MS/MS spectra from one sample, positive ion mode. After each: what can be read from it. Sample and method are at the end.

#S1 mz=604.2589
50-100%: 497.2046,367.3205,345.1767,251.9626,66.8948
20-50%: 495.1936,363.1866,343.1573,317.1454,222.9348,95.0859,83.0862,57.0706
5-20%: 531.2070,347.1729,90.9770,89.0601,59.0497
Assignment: Small ions: 95.0859 C7H11+, 89.0601 C4H9O2+, 83.0862 C6H11+, 59.0497 C3H7O+, 57.0706 C4H9+. Commonly read as 89.0601 (polyethylene glycol unit), though other structures fit. Retention 38.9 min.

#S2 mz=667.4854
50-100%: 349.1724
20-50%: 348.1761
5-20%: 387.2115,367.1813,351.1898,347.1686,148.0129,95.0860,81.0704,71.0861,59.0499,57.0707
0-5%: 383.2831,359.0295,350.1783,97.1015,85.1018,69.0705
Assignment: Small ions: 95.0860 C7H11+, 81.0704 C6H9+, 71.0861 C5H11+. Retention 38.9 min.

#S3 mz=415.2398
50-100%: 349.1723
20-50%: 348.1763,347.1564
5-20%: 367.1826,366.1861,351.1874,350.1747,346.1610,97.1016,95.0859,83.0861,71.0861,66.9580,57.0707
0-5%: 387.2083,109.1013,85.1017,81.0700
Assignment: Small ions: 97.1016 C7H13+, 95.0859 C7H11+, 83.0861 C6H11+, 71.0861 C5H11+. Formula candidates: C15H35N4O9+, score 0.16. Retention 38.9 min.

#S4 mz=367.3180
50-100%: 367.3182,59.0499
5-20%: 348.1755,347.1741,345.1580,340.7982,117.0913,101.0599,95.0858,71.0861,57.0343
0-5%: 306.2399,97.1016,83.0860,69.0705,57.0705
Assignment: Small ions: 117.0913 C6H13O2+, 101.0599 C5H9O2+, 95.0858 C7H11+, 71.0861 C5H11+. Retention 38.9 min.

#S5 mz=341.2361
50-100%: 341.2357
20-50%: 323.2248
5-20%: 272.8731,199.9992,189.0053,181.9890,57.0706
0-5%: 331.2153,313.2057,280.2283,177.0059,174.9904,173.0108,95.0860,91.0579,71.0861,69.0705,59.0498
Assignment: Losses from the precursor: C2H4 to 313.2057. Small ions: 95.0860 C7H11+, 71.0861 C5H11+, 69.0705 C5H9+, 59.0498 C3H7O+. Retention 38.9 min.

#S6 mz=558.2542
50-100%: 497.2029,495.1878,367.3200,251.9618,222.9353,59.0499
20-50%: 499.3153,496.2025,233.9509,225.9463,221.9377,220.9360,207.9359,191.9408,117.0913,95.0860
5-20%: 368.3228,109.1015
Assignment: Small ions: 117.0913 C6H13O2+, 109.1015 C8H13+, 95.0860 C7H11+, 59.0499 C3H7O+. Retention 38.9 min.

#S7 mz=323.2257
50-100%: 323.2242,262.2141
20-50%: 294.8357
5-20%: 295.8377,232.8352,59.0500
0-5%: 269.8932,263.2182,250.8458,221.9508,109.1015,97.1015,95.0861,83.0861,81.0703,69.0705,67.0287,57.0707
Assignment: Small ions: 109.1015 C8H13+, 97.1015 C7H13+, 95.0861 C7H11+, 83.0861 C6H11+, 81.0703 C6H9+, 69.0705 C5H9+, 67.0287 C3H3N2+. Retention 38.9 min.

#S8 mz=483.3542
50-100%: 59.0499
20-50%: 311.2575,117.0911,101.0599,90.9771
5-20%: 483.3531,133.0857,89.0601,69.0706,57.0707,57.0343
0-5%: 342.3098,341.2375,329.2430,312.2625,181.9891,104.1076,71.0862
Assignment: [M+H]+ of C24H50O9; probably PPG (8), CC(O)COC(C)COC(C)COC(C)COC(C)COC(C)COC(C)COC(C)CO or a near isomer. Class: Organooxygen compounds. Estimated probability 0.81. Retention 38.9 min.
Structure candidates for C24H50O9 [M+H]+, most likely first: PPG (8), CC(O)COC(C)COC(C)COC(C)COC(C)COC(C)COC(C)COC(C)CO 0.23 | CC(O)COC(C)COC(C)COC(C)COCC(C)OCC(C)OCC(C)OCC(C)O 0.13 | other 0.64
Annotated peaks: m/z 57.0343 C3H5O+ | m/z 57.0707 C4H9+ | m/z 59.0499 C3H7O+ | m/z 69.0706 C5H9+ | m/z 89.0601 C4H9O2+ | m/z 101.0599 C5H9O2+ | m/z 117.0911 C6H13O2+ | m/z 133.0857 C6H13O3+ | m/z 483.3531 C24H51O9+ (precursor)

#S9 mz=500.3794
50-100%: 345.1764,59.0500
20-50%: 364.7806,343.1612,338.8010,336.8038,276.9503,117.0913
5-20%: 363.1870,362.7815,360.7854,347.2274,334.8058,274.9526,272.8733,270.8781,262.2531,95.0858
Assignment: PPG (8), CC(O)COC(C)COC(C)COC(C)COC(C)COC(C)COC(C)COC(C)CO or a close isomer (C24H50O9, [M+NH4]+). Some main peaks are unassigned, so the spectrum may be mixed. Retention 38.9 min.

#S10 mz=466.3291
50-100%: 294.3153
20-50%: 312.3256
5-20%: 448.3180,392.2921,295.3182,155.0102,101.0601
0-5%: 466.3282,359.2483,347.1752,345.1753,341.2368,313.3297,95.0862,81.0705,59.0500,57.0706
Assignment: C23H49NO6P+; most likely C23H48NO6P as [M+H]+. No structure assigned. Estimated probability 0.96. Retention 38.9 min.
Annotated peaks: m/z 57.0706 C4H9+ | m/z 59.0500 C3H7O+ | m/z 101.0601 C5H9O2+ | m/z 155.0102 C3H8O5P+ | m/z 294.3153 C20H40N+ | m/z 466.3282 C23H49NO6P+ (precursor)

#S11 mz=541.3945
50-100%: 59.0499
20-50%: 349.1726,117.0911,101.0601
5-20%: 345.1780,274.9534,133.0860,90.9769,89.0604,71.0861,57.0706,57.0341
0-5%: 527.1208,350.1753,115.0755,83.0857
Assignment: Tentatively PPG (9), CC(O)COC(C)COC(C)COC(C)COC(C)COC(C)COC(C)COC(C)COC(C)CO (C27H56O10, [M+H]+). Class: Organooxygen compounds. Estimated probability 0.61. Retention 38.9 min.
Structure candidates for C27H56O10 [M+H]+, most likely first: PPG (9), CC(O)COC(C)COC(C)COC(C)COC(C)COC(C)COC(C)COC(C)COC(C)CO 0.61 | other 0.39
Annotated peaks: m/z 57.0341 C3H5O+ | m/z 57.0706 C4H9+ | m/z 59.0499 C3H7O+ | m/z 71.0861 C5H11+ | m/z 89.0604 C4H9O2+ | m/z 101.0601 C5H9O2+ | m/z 117.0911 C6H13O2+ | m/z 133.0860 C6H13O3+

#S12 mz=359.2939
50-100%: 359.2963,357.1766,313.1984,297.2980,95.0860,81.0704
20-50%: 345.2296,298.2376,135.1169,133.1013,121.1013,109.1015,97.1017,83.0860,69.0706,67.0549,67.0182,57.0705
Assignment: Ion formula probably C24H39O2+. Estimated probability 0.83. Retention 38.9 min.
Annotated peaks: m/z 57.0705 C4H9+ | m/z 67.0182 C4H3O+ | m/z 67.0549 C5H7+ | m/z 69.0706 C5H9+ | m/z 81.0704 C6H9+ | m/z 83.0860 C6H11+ | m/z 95.0860 C7H11+ | m/z 97.1017 C7H13+ | m/z 109.1015 C8H13+ | m/z 121.1013 C9H13+ | m/z 133.1013 C10H13+ | m/z 135.1169 C10H15+ | m/z 359.2963 C24H39O2+ (precursor)

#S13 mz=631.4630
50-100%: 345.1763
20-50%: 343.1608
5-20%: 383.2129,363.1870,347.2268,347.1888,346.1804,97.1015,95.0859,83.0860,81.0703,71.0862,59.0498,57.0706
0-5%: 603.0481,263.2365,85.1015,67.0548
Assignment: Small ions: 97.1015 C7H13+, 95.0859 C7H11+, 83.0860 C6H11+, 81.0703 C6H9+, 71.0862 C5H11+, 59.0498 C3H7O+. Retention 38.9 min.

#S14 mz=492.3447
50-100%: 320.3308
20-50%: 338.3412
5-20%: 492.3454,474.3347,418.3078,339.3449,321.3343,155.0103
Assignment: Composition C25H51NO6P+; not identified further. Retention 38.9 min.

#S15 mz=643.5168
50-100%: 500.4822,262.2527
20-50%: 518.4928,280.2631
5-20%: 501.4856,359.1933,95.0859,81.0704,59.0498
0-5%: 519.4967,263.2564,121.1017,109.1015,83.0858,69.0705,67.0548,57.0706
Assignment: Tentatively CCCCCCCCCC=CCCC=CC(O)C(COP(=O)(O)CCN)NC(=O)CCCCCCCCCCCCCCC or a related isomer (C36H71N2O5P, [M+H]+). Class: Sphingolipids. Estimated probability 0.52. Retention 38.9 min.
Structure candidates for C36H71N2O5P [M+H]+, most likely first: CCCCCCCCCC=CCCC=CC(O)C(COP(=O)(O)CCN)NC(=O)CCCCCCCCCCCCCCC 0.38 | other 0.62
Annotated peaks: m/z 59.0498 C3H7O+ | m/z 67.0548 C5H7+ | m/z 69.0705 C5H9+ | m/z 81.0704 C6H9+ | m/z 83.0858 C6H11+ | m/z 95.0859 C7H11+ | m/z 109.1015 C8H13+ | m/z 262.2527 C18H32N+ | m/z 500.4822 C34H62NO+ | m/z 518.4928 C34H64NO2+

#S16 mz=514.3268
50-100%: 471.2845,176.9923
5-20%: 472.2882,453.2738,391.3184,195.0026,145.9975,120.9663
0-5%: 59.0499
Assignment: Probably LPE O-20:2, C25H50NO6P, as [M+Na]+. Estimated probability 0.70. Retention 38.9 min.
Annotated peaks: m/z 59.0499 C3H7O+ | m/z 145.9975 C2H6NNaO3P+ | m/z 176.9923 C3H7NaO5P+ | m/z 195.0026 C3H9NaO6P+ | m/z 391.3184 C23H44NaO3+ | m/z 453.2738 C23H43NaO5P+ | m/z 471.2845 C23H45NaO6P+

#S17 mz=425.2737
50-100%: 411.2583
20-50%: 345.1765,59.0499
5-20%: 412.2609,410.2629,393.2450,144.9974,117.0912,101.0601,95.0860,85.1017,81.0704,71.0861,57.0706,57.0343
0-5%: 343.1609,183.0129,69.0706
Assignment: Small ions: 117.0912 C6H13O2+, 101.0601 C5H9O2+, 95.0860 C7H11+, 85.1017 C6H13+, 81.0704 C6H9+, 71.0861 C5H11+, 59.0499 C3H7O+. Retention 38.9 min.

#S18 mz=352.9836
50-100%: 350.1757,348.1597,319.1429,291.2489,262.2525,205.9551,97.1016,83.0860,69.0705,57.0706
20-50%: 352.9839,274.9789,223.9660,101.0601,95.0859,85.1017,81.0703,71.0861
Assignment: Small ions: 101.0601 C5H9O2+, 97.1016 C7H13+, 95.0859 C7H11+, 85.1017 C6H13+, 83.0860 C6H11+, 81.0703 C6H9+, 71.0861 C5H11+, 69.0705 C5H9+. Retention 38.9 min.

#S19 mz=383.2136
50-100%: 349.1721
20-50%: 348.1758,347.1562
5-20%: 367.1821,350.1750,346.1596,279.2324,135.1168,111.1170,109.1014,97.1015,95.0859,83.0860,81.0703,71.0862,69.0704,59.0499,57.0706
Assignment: Small ions: 135.1168 C10H15+, 111.1170 C8H15+, 109.1014 C8H13+, 97.1015 C7H13+, 95.0859 C7H11+, 83.0860 C6H11+, 81.0703 C6H9+, 71.0862 C5H11+, 69.0704 C5H9+, 59.0499 C3H7O+, 57.0706 C4H9+. Retention 39.0 min.

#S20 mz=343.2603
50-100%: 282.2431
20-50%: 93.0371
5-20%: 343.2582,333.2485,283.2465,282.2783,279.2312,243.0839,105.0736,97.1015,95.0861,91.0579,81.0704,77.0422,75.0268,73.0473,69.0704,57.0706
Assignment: Composition C21H36NaO2+; not identified further. Another ion of the same compound would help confirm this. Some main peaks are unassigned, so the spectrum may be mixed. Retention 39.0 min.

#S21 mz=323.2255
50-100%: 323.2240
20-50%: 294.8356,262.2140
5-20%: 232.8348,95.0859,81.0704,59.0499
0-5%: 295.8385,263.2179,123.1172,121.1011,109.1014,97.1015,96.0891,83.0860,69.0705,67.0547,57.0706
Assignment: Small ions: 123.1172 C9H15+, 121.1011 C9H13+, 109.1014 C8H13+, 97.1015 C7H13+, 95.0859 C7H11+, 83.0860 C6H11+, 81.0704 C6H9+, 69.0705 C5H9+, 67.0547 C5H7+, 59.0499 C3H7O+, 57.0706 C4H9+. Retention 39.0 min.

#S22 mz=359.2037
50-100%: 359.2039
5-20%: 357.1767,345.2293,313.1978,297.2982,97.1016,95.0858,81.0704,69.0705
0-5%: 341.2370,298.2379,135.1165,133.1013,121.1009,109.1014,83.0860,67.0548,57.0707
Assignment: Ion formula probably C16H32NaO7+. This spectrum alone may not be enough to confirm it. Estimated probability 0.61. Retention 39.0 min.
Annotated peaks: m/z 57.0707 C4H9+ | m/z 67.0548 C5H7+ | m/z 69.0705 C5H9+ | m/z 81.0704 C6H9+ | m/z 83.0860 C6H11+ | m/z 95.0858 C7H11+ | m/z 97.1016 C7H13+ | m/z 109.1014 C8H13+ | m/z 121.1009 C9H13+ | m/z 133.1013 C10H13+ | m/z 135.1165 C10H15+ | m/z 359.2039 C16H32NaO7+ (precursor)

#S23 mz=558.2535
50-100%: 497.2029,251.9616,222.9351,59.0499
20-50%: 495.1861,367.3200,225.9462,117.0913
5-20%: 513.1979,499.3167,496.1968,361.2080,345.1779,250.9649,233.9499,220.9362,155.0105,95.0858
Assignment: Losses from the precursor: C2H7N to 513.1979. Small ions: 117.0913 C6H13O2+, 95.0858 C7H11+, 59.0499 C3H7O+. Retention 39.0 min.

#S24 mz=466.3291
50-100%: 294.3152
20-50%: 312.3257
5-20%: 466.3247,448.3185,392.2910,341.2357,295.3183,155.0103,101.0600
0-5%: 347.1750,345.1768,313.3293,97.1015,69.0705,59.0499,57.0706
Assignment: Composition C23H49NO6P+; not identified further. Retention 39.0 min.

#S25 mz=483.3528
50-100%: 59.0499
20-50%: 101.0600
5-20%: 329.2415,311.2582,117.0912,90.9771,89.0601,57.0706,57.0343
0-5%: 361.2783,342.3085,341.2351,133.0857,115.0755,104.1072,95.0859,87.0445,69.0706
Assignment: [M+H]+ of C24H50O9; probably PPG (8), CC(O)COC(C)COC(C)COC(C)COC(C)COC(C)COC(C)COC(C)CO or a near isomer. Class: Organooxygen compounds. Estimated probability 0.81. Retention 39.0 min.
Structure candidates for C24H50O9 [M+H]+, most likely first: PPG (8), CC(O)COC(C)COC(C)COC(C)COC(C)COC(C)COC(C)COC(C)CO 0.23 | CC(O)COC(C)COC(C)COC(C)COCC(C)OCC(C)OCC(C)OCC(C)O 0.13 | other 0.64
Annotated peaks: m/z 57.0343 C3H5O+ | m/z 57.0706 C4H9+ | m/z 59.0499 C3H7O+ | m/z 89.0601 C4H9O2+ | m/z 101.0600 C5H9O2+ | m/z 117.0912 C6H13O2+ | m/z 133.0857 C6H13O3+

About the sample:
Source: Bathymodiolus puteoserpentis
Instrument: Q Exactive
Preparation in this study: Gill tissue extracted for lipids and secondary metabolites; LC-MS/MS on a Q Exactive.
Material: gill tissue
Title: Bathymodiolus comp
Accession: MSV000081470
